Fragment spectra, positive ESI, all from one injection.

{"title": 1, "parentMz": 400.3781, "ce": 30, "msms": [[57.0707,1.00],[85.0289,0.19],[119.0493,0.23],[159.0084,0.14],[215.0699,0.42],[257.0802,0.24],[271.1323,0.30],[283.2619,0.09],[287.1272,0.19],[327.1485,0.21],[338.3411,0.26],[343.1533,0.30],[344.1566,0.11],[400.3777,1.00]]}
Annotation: Ion formula probably C24H50NO3+. The spectrum may be mixed. Eluted at 9.3 min.

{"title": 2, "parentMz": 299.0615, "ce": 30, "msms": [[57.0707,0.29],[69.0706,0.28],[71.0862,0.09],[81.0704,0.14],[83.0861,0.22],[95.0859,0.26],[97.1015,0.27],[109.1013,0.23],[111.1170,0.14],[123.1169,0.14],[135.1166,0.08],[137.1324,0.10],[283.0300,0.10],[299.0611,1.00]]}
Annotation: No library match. Formula: undetermined. Low-mass fragments fit 97.1015 C7H13+, 95.0859 C7H11+, 83.0861 C6H11+, 81.0704 C6H9+, 71.0862 C5H11+, 69.0706 C5H9+. The spectrum may be mixed. Eluted at 9.1 min.

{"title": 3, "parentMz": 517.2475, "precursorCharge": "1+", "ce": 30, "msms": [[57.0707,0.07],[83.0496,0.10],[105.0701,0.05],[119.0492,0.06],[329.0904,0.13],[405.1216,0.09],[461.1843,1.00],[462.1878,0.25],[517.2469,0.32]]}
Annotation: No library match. Formula: undetermined. Low-mass fragments fit 105.0701 C8H9+, 83.0496 C5H7O+. Eluted at 9.2 min.

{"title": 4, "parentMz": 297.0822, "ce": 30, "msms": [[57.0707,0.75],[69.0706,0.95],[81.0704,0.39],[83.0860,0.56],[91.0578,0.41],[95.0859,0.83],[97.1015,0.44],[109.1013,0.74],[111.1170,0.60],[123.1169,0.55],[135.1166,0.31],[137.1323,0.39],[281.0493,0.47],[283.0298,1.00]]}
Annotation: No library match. Formula: undetermined. Low-mass fragments fit 95.0859 C7H11+, 83.0860 C6H11+, 81.0704 C6H9+, 69.0706 C5H9+. Eluted at 9.2 min.

{"title": 5, "parentMz": 297.2786, "ce": 30, "msms": [[57.0707,1.00,"C4H9+"],[69.0706,0.89,"C5H9+"],[81.0704,0.43,"C6H9+"],[83.0860,0.61,"C6H11+"],[91.0578,0.24],[95.0859,0.79,"C7H11+"],[97.1015,0.56,"C7H13+"],[109.1013,0.73,"C8H13+"],[111.1170,0.45,"C8H15+"],[123.1169,0.52],[135.1167,0.26,"C10H15+"],[137.1322,0.36,"C10H17+"],[281.0488,0.23],[283.0300,0.70]]}
Annotation: A weak lead: FA 18:1 methyl ester, C19H36O2, [M+H]+. The spectrum may be mixed. Eluted at 9.1 min.

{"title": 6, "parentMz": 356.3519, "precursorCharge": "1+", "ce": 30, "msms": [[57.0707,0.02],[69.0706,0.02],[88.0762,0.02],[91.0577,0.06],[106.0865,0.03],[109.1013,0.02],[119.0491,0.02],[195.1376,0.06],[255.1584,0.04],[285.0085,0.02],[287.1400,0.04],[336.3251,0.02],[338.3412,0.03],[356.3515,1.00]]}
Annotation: Ion formula probably C22H46NO2+. Eluted at 9.2 min.

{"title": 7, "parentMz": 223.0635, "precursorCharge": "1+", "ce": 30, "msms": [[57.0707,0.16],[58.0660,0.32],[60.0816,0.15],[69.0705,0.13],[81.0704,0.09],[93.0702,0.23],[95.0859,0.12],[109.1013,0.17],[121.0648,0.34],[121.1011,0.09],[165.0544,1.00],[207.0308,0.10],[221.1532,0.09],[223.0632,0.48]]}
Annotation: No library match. Formula: undetermined. Low-mass fragments fit 121.0648 C8H9O+, 95.0859 C7H11+, 93.0702 C7H9+, 81.0704 C6H9+, 69.0705 C5H9+. Eluted at 9.1 min.

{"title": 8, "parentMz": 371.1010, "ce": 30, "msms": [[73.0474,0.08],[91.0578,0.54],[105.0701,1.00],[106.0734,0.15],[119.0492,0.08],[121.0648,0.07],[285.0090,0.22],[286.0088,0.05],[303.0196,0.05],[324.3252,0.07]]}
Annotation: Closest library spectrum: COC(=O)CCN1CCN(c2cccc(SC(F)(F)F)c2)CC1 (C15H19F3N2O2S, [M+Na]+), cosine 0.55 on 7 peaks; too weak to name it. Formula: undetermined. Low-mass fragments fit 121.0648 C8H9O+, 105.0701 C8H9+. Eluted at 9.3 min.

{"title": 9, "parentMz": 363.3100, "precursorCharge": "1+", "ce": 30, "msms": [[57.0707,0.35,"C4H9+"],[69.0706,0.10,"C5H9+"],[71.0862,0.32,"C5H11+"],[83.0861,0.07,"C6H11+"],[85.1016,0.23,"C6H13+"],[89.0601,1.00],[95.0858,0.08,"C7H11+"],[109.1014,0.14,"C8H13+"],[123.1166,0.10],[133.0858,0.26],[185.0417,0.14],[203.0523,0.21],[295.1453,0.34],[309.1617,0.10]]}
Annotation: [M+H]+ of C20H42O5; a weak lead is 3,6,9,12-Tetraoxatetracosan-1-ol, CCCCCCCCCCCCOCCOCCOCCOCCO or something close to it. Class: Organooxygen compounds. Eluted at 9.1 min.
Chance of each structure for C20H42O5 [M+H]+: 3,6,9,12-Tetraoxatetracosan-1-ol, CCCCCCCCCCCCOCCOCCOCCOCCO (61%); 2-[2-[2-[2-(3-methylundecoxy)ethoxy]ethoxy]ethoxy]ethanol, CCCCCCCCC(C)CCOCCOCCOCCOCCO (4%); 2-[2-[2-[2-(5-methylundecoxy)ethoxy]ethoxy]ethoxy]ethanol, CCCCCCC(C)CCCCOCCOCCOCCOCCO (3%); something else (32%)

{"title": 10, "parentMz": 312.3259, "precursorCharge": "1+", "ce": 30, "msms": [[57.0707,0.17,"C4H9+"],[62.0608,0.07],[69.0706,0.09,"C5H9+"],[71.0862,0.07,"C5H11+"],[81.0704,0.07,"C6H9+"],[83.0860,0.12,"C6H11+"],[91.0547,0.19],[95.0859,0.09,"C7H11+"],[97.1016,0.07,"C7H13+"],[109.1013,0.12,"C8H13+"],[116.0705,0.09],[185.0806,0.09],[279.2314,0.08],[312.3253,1.00,"precursor"]]}
Annotation: Ion formula C20H42NO+; adduct and structure open. Eluted at 9.1 min.

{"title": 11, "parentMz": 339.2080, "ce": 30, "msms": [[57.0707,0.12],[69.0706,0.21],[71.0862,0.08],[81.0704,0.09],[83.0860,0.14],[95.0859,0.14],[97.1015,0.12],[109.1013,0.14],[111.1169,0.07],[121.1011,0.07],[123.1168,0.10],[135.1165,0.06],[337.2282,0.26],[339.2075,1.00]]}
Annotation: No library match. Formula: undetermined. Low-mass fragments fit 121.1011 C9H13+, 111.1169 C8H15+, 109.1013 C8H13+, 97.1015 C7H13+, 95.0859 C7H11+, 83.0860 C6H11+, 81.0704 C6H9+, 71.0862 C5H11+, 69.0706 C5H9+. The spectrum may be mixed. Eluted at 9.1 min.

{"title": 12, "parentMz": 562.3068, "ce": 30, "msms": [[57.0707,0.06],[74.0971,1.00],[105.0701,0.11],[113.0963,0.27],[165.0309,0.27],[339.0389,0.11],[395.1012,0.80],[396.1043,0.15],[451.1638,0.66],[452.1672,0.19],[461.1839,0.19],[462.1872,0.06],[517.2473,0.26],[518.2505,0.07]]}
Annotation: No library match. Formula: undetermined. Low-mass fragments fit 113.0963 C7H13O+, 105.0701 C8H9+, 74.0971 C4H12N+. Eluted at 9.3 min.

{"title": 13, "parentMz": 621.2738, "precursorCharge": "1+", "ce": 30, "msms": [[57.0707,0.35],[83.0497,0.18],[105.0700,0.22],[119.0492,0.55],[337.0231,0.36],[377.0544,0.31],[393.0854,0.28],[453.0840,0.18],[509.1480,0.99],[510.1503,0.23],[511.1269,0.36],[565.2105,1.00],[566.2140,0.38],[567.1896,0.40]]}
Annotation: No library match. Formula: undetermined. Low-mass fragments fit 105.0700 C8H9+, 83.0497 C5H7O+. Eluted at 9.2 min.

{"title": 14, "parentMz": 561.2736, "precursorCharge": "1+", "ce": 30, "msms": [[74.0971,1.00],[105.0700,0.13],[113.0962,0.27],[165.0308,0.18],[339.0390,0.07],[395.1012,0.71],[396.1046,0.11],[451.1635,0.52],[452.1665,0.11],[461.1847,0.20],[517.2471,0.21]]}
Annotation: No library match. Formula: undetermined. Low-mass fragments fit 113.0962 C7H13O+, 105.0700 C8H9+, 74.0971 C4H12N+. Eluted at 9.3 min.

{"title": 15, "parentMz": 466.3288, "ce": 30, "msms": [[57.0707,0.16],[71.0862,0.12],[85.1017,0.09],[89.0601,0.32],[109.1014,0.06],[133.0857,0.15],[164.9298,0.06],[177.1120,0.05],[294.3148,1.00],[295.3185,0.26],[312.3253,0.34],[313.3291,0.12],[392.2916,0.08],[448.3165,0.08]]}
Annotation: Ion formula C23H49NO6P+; adduct and structure open. Eluted at 9.1 min.

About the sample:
Source: Cricetulus griseus
Mass spectrometer: Thermo Q Exactive Orbitrap
Sample: material: Golgi membrane from CHO cells; extract: acidified chloroform/methanol (1:2); Golgi membrane sample; chromatography: Reversed phase; ACQUITY BEH C8 column (2.1 × 100 mm, 1.7 µm)
Title: Analysis of short chain phosphatidylcholine (PC) on the Golgi membrane
